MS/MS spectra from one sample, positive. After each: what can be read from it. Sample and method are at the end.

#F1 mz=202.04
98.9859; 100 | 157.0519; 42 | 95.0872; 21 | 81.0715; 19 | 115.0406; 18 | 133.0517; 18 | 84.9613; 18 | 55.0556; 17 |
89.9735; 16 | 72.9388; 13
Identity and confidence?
No annotation. Observed at 556 s.

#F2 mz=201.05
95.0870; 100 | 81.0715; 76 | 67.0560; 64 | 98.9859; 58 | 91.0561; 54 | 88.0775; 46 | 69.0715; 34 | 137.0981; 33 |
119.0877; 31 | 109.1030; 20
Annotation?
No annotation. Observed at 783 s.

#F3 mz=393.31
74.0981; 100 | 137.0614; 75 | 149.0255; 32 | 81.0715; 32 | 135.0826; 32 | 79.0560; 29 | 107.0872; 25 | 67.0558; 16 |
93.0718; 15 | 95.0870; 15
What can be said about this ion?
Reads as siloxane background ion. This scan alone may not settle the call. Observed at 810 s.

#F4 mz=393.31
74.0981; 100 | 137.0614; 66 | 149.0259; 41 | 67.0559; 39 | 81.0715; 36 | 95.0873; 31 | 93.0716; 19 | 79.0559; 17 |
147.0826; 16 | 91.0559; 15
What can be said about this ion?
Reads as siloxane background ion. This scan alone may not settle the call. Observed at 813 s.

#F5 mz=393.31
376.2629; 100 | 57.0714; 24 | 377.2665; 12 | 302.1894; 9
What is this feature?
Reads as siloxane background ion. This scan alone may not settle the call. Observed at 831 s.

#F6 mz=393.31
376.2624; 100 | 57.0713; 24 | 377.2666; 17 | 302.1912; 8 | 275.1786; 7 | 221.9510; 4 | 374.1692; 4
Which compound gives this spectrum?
Reads as siloxane background ion. This scan alone may not settle the call. Observed at 835 s.

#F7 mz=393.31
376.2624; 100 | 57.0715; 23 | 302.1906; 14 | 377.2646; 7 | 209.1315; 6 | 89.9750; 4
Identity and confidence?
Reads as siloxane background ion. This scan alone may not settle the call. Observed at 838 s.

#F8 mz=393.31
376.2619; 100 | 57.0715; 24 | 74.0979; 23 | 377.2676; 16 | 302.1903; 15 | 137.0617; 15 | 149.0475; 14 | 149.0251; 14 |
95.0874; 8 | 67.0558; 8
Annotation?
Reads as siloxane background ion. This scan alone may not settle the call. Observed at 846 s.

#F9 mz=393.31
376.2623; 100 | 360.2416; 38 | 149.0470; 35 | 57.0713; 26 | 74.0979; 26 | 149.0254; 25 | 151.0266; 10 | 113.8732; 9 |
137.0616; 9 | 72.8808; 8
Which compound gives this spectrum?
Reads as siloxane background ion. This scan alone may not settle the call. Observed at 853 s.

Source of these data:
Listed for the study as a whole: Bacteria, Fungi
Instrument: Q Exactive Plus
Sample metadata: material: building material coupon swab; setting: high humidity chamber (94% relative humidity)
Data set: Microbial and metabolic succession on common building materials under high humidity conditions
